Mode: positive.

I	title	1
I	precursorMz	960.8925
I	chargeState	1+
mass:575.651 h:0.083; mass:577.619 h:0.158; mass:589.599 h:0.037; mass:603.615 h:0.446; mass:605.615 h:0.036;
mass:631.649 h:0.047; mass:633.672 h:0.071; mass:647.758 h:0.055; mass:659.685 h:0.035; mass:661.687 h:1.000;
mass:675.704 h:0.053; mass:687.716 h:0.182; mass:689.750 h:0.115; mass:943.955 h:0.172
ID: Ion formula probably C61H118NO6+. Eluted at 30.5 min.

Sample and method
Source given for the study: soil microbial community
Acquired on: LTQ Orbitrap Velos Pro
Run details: time: 10 min after wet-up; method: LC-MS/MS positive mode, reversed-phase lipidomics; treatment: rewetting with water to 19% gravimetric water; material: arid grassland soil
Data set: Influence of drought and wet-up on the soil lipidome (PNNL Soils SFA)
Keywords: soil lipidomics, drought, wet-up
